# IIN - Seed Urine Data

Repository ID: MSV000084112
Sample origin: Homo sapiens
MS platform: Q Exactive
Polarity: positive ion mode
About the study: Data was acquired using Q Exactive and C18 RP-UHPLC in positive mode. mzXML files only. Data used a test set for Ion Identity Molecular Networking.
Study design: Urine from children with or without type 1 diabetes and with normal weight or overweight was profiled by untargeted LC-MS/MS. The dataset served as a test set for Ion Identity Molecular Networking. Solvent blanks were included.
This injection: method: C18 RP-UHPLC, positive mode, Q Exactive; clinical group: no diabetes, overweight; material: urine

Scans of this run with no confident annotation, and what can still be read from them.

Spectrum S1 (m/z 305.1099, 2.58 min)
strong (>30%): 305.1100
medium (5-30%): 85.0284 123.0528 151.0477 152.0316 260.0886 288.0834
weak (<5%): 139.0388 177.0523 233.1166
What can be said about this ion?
Likely formula C13H18N2O5 ([M+Na]+, ion C13H18N2NaO5+). Likely class: Carboxylic acids and derivatives.
Peak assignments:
305.1100 C13H18N2NaO5+ precursor
288.0834 C13H15NNaO5+ (loss of NH3)
260.0886 C12H15NNaO4+ (loss of CH3NO)
177.0523 C8H10NaO3+
152.0316 C5H7NNaO3+
151.0477 C5H8N2NaO2+
139.0388 C7H7O3+
123.0528 C4H8N2NaO+
85.0284 C4H5O2+

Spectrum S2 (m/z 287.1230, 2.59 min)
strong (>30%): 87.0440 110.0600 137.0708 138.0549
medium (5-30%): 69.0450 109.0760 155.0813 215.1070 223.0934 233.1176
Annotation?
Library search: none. Ranked ion formulas (unconfirmed): C12H19N2O6+ (71% of fragment height). Neutral losses: C5H8O4 to 155.0813. Fragments with one fitting formula: 155.0813 C7H11N2O2+, 138.0549 C7H8NO2+, 137.0708 C7H9N2O+, 110.0600 C6H8NO+, 109.0760 C6H9N2+, 87.0440 C4H7O2+, 69.0450 C3H5N2+.

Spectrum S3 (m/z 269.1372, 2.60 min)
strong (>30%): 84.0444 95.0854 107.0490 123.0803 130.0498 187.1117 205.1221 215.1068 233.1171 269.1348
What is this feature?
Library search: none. No confident formula. Neutral losses: 2 H2O to 233.1171, 3 H2O to 215.1068, CH2O2 + H2O to 205.1221, C6H10O4 to 123.0803. Fragments with one fitting formula: 123.0803 C8H11O+, 107.0490 C7H7O+, 95.0854 C7H11+, 84.0444 C4H6NO+. Commonly read as 84.0444 (glutamate or glutamine fragment), though other structures fit.

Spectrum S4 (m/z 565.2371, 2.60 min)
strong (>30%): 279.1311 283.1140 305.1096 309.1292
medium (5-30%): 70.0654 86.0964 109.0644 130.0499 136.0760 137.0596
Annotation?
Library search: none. No confident formula. Fragments with one fitting formula: 136.0760 C8H10NO+, 130.0499 C5H8NO3+, 86.0964 C5H12N+, 70.0654 C4H8N+. Commonly read as 86.0964 (leucine or isoleucine immonium), 70.0654 (proline immonium), though other structures fit.

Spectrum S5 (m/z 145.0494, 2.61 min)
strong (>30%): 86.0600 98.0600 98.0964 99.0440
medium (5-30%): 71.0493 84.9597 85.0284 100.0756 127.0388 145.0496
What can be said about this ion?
Composition C6H9O4+; not identified further. May be an in-source fragment.

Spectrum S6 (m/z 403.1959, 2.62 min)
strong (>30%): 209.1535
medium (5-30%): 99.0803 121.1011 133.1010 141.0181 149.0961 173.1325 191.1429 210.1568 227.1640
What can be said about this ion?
Likely formula C19H30O9 ([M+H]+, ion C19H31O9+).
Peak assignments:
227.1640 C13H23O3+
209.1535 C13H21O2+
191.1429 C13H19O+
173.1325 C13H17+
149.0961 C10H13O+
141.0181 C6H5O4+
133.1010 C10H13+
121.1011 C9H13+
99.0803 C6H11O+

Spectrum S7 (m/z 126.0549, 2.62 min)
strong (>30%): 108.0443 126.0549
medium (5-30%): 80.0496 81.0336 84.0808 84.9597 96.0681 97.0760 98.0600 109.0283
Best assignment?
Likely formula C6H7NO2 ([M+H]+, ion C6H8NO2+).
Peak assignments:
126.0549 C6H8NO2+ precursor
109.0283 C6H5O2+ (loss of NH3)
108.0443 C6H6NO+ (loss of H2O)
98.0600 C5H8NO+ (loss of CO)
81.0336 C5H5O+ (loss of CH3NO)
80.0496 C5H6N+ (loss of CH2O2)

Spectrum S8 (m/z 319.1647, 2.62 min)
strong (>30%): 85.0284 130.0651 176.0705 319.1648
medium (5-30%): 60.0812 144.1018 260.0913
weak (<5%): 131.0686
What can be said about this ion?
[M+H]+ of C17H22N2O4, probably C[N+](C)(C)CC(CC(=O)[O-])OC(=O)Cc1c[nH]c2ccccc12.
Chance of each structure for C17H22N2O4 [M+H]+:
72% C[N+](C)(C)CC(CC(=O)[O-])OC(=O)Cc1c[nH]c2ccccc12
28% other
Peak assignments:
319.1648 C17H23N2O4+ precursor
260.0913 C14H14NO4+ (loss of C3H9N)
176.0705 C10H10NO2+ (piece *OC(=O)Cc1c[nH]c2ccccc12)
144.1018 C7H14NO2+ (piece *C(CC(=O)[O-])C[N+](C)(C)C)
130.0651 C9H8N+ indolylmethyl (quinolinium)
85.0284 C4H5O2+ acylcarnitine marker
60.0812 C3H10N+ protonated trimethylamine

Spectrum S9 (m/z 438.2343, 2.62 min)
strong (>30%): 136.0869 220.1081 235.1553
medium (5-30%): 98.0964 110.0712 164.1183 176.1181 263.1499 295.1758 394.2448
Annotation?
Best ion formula, uncertain: C20H32N5O6+. This ion alone may not settle the call.
Peak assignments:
394.2448 C19H32N5O4+ (loss of CO2)
295.1758 C14H23N4O3+
235.1553 C12H19N4O+
220.1081 C11H14N3O2+
176.1181 C10H14N3+
164.1183 C9H14N3+
136.0869 C7H10N3+
110.0712 C5H8N3+
98.0964 C6H12N+

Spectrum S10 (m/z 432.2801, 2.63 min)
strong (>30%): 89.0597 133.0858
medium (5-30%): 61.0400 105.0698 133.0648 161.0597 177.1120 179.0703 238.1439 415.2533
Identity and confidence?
[M+NH4]+ of C18H38O10, probably Nonaethylene glycol, OCCOCCOCCOCCOCCOCCOCCOCCOCCO. Likely class: Organooxygen compounds.
Chance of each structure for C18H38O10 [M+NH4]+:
75% Nonaethylene glycol, OCCOCCOCCOCCOCCOCCOCCOCCOCCO
25% other
Peak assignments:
415.2533 C18H39O10+ (loss of NH3)
179.0703 C10H11O3+
177.1120 C8H17O4+ (piece *CCOCCOCCOCCO)
161.0597 C10H9O2+
133.0858 C6H13O3+ (piece *CCOCCOCCO)
133.0648 C9H9O+
105.0698 C8H9+
89.0597 C4H9O2+ (piece *CCOCCO)

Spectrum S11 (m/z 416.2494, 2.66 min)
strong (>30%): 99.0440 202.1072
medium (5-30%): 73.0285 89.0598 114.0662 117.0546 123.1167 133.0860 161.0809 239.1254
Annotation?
Best ion formula, uncertain: C17H38NO10+. This scan alone may not settle the call.
Peak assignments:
202.1072 C9H16NO4+
161.0809 C7H13O4+
133.0860 C6H13O3+
123.1167 C9H15+
117.0546 C5H9O3+
99.0440 C5H7O2+
89.0598 C4H9O2+
73.0285 C3H5O2+

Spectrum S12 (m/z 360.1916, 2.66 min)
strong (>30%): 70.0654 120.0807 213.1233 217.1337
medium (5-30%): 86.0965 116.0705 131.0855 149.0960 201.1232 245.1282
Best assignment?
Likely Phe-Pro-Pro, NC(Cc1ccccc1)C(=O)N1CCCC1C(=O)N1CCCC1C(=O)O or a close isomer (C19H25N3O4, [M+H]+). Likely class: Polypeptides.
Chance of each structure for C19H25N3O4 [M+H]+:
75% Phe-Pro-Pro, NC(Cc1ccccc1)C(=O)N1CCCC1C(=O)N1CCCC1C(=O)O
25% other
Peak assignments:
245.1282 C14H17N2O2+
217.1337 C13H17N2O+
213.1233 C10H17N2O3+
201.1232 C9H17N2O3+
149.0960 C10H13O+
131.0855 C10H11+
120.0807 C8H10N+
116.0705 C5H10NO2+
86.0965 C5H12N+
70.0654 C4H8N+

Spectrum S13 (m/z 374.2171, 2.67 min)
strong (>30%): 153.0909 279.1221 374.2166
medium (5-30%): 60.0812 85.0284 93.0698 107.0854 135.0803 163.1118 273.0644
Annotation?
Likely formula C18H31NO7 ([M+H]+, ion C18H32NO7+).
Peak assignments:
374.2166 C18H32NO7+ precursor
279.1221 C15H19O5+ (loss of C3H13NO2)
163.1118 C11H15O+
153.0909 C9H13O2+
135.0803 C9H11O+
107.0854 C8H11+
93.0698 C7H9+
85.0284 C4H5O2+
60.0812 C3H10N+

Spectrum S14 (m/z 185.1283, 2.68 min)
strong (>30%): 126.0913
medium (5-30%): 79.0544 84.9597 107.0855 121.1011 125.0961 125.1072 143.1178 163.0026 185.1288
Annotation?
Tentatively N-[3-(2-oxopyrrolidin-1-yl)propyl]acetamide, CC(=O)NCCCN1CCCC1=O or a related isomer (C9H16N2O2, [M+H]+).
Chance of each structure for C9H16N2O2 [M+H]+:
42% N-[3-(2-oxopyrrolidin-1-yl)propyl]acetamide, CC(=O)NCCCN1CCCC1=O
58% other
Peak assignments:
185.1288 C9H17N2O2+ precursor
143.1178 C7H15N2O+ (loss of C2H2O)
126.0913 C7H12NO+ (loss of C2H5NO)
125.1072 C7H13N2+ (loss of C2H4O2)
125.0961 C8H13O+ (loss of CH4N2O)
107.0855 C8H11+ (loss of CH6N2O2)
79.0544 C6H7+

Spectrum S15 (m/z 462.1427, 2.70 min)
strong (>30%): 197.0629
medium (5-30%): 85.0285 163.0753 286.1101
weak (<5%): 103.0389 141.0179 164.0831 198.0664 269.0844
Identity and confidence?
Likely formula C19H27NO10S ([M+H]+, ion C19H28NO10S+).
Peak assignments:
286.1101 C13H20NO4S+
197.0629 C10H13O2S+
163.0753 C10H11O2+
85.0285 C4H5O2+

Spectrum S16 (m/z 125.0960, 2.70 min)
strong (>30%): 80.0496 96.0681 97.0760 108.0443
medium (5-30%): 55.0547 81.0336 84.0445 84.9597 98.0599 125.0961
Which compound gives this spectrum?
Composition C8H13O+; not identified further. Some main peaks are unassigned, so the spectrum may be mixed.

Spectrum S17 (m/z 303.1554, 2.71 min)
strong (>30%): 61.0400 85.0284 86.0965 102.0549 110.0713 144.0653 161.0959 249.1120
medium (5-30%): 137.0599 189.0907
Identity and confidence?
Likely formula C13H22N2O6 ([M+H]+, ion C13H23N2O6+). This scan alone may not settle the call.
Peak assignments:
189.0907 C12H13O2+
161.0959 C11H13O+
144.0653 C6H10NO3+
137.0599 C8H9O2+
102.0549 C4H8NO2+
86.0965 C5H12N+
85.0284 C4H5O2+

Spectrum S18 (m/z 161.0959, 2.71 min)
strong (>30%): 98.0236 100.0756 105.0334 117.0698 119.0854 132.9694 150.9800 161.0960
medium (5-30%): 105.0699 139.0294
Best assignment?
Best ion formula, uncertain: C11H13O+. Some main peaks are unassigned, so the spectrum may be mixed.

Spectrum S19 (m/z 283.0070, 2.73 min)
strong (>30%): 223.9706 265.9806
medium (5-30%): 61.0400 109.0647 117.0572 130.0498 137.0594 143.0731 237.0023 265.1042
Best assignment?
Tentatively 5-Bromo-tryptophan, NC(Cc1c[nH]c2ccc(Br)cc12)C(=O)O or a related isomer (C11H11BrN2O2, [M+H]+). Likely class: Indoles and derivatives.
Chance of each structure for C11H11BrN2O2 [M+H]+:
21% 5-Bromo-tryptophan, NC(Cc1c[nH]c2ccc(Br)cc12)C(=O)O
18% 2-amino-3-(6-bromo-1H-indol-3-yl)propanoic acid, NC(Cc1c[nH]c2cc(Br)ccc12)C(=O)O
61% other
Peak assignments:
265.9806 C11H9BrNO2+ (loss of NH3)
237.0023 C10H10BrN2+ (loss of CH2O2)
223.9706 C9H7BrNO+ (loss of C2H5NO)
143.0731 C10H9N+•
137.0594 C8H9O2+
117.0572 C8H7N+•
109.0647 C7H9O+

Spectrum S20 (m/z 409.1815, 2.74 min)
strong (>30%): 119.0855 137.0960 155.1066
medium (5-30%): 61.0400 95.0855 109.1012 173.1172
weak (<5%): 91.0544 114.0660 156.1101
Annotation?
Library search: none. Ranked ion formulas (unconfirmed): C16H29N2O10+ (88% of fragment height). The first would be C16H28N2O10 as [M+H]+. If C16H29N2O10+: fragments: 173.1172 C9H17O3+, 155.1066 C9H15O2+, 137.0960 C9H13O+, 119.0855 C9H11+, 109.1012 C8H13+, 95.0855 C7H11+, 91.0544 C7H7+.

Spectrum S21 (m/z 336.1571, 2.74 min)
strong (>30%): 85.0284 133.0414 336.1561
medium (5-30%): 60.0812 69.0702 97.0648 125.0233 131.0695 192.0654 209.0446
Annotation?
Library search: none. Ranked ion formulas (unconfirmed): C14H27NO6P+ (87% of fragment height). Fragments with one fitting formula: 125.0233 C6H5O3+, 97.0648 C6H9O+, 85.0284 C4H5O2+, 69.0702 C5H9+, 60.0812 C3H10N+. Commonly read as 85.0284 (the acylcarnitine marker), though other structures fit.

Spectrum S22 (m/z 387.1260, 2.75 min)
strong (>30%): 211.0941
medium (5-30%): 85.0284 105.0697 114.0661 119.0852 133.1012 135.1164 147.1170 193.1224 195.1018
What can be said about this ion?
Likely formula C15H24O10 ([M+Na]+, ion C15H24NaO10+). This ion alone may not settle the call.
Peak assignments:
211.0941 C9H16NaO4+
195.1018 C11H15O3+
193.1224 C12H17O2+
147.1170 C11H15+
135.1164 C10H15+
133.1012 C10H13+
119.0852 C9H11+
105.0697 C8H9+
85.0284 C4H5O2+

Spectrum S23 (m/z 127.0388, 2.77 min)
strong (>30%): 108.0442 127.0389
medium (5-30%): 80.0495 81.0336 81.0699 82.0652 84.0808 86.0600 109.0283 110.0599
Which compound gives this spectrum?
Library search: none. No confident formula. Neutral losses: H2O to 109.0283, CH2O2 to 81.0336. Fragments with one fitting formula: 109.0283 C6H5O2+, 81.0336 C5H5O+.

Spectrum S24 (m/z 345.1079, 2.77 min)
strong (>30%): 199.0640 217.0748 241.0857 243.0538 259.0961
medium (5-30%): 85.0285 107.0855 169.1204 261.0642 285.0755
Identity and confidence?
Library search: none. No confident formula. Fragments with one fitting formula: 107.0855 C8H11+, 85.0285 C4H5O2+.

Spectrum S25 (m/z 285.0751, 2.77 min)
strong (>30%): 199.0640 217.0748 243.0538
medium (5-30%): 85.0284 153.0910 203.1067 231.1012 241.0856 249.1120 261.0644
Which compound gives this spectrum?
Reads as metal adduct ion.

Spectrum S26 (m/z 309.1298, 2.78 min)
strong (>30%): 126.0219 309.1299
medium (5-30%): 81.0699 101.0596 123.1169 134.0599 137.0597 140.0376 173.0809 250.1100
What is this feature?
Best ion formula, uncertain: C14H22NaO6+. This ion alone may not settle the call.

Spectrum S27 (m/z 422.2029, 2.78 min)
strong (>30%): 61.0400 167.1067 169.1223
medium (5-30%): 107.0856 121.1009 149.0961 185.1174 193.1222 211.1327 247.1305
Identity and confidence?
Best ion formula, uncertain: C18H32NO10+. This scan alone may not settle the call.
Peak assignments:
211.1327 C12H19O3+
193.1222 C12H17O2+
185.1174 C10H17O3+
169.1223 C10H17O2+
167.1067 C10H15O2+
149.0961 C10H13O+
121.1009 C9H13+
107.0856 C8H11+

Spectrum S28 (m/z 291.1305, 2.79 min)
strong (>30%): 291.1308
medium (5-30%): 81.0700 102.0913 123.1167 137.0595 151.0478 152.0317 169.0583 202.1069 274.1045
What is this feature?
Likely formula C13H20N2O4 ([M+Na]+, ion C13H20N2NaO4+). Likely class: Carboxylic acids and derivatives. This scan alone may not settle the call.
Peak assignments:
291.1308 C13H20N2NaO4+ precursor
274.1045 C13H17NNaO4+ (loss of NH3)
202.1069 C9H16NO4+ (loss of C4H4NNa)
169.0583 C5H10N2NaO3+
152.0317 C5H7NNaO3+
151.0478 C5H8N2NaO2+
137.0595 C8H9O2+
123.1167 C9H15+
102.0913 C5H12NO+
81.0700 C6H9+

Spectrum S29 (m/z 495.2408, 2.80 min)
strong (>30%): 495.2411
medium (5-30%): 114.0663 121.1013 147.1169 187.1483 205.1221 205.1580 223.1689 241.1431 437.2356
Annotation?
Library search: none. No confident formula. Fragments with one fitting formula: 147.1169 C11H15+, 121.1013 C9H13+, 114.0663 C4H8N3O+.

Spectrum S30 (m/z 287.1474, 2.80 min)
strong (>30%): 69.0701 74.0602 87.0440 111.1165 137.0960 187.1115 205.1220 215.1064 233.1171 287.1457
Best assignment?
Best ion formula, uncertain: C12H24NaO6+. This scan alone may not settle the call.
Peak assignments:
287.1457 C12H24NaO6+ precursor
137.0960 C9H13O+
111.1165 C8H15+
87.0440 C4H7O2+
69.0701 C5H9+
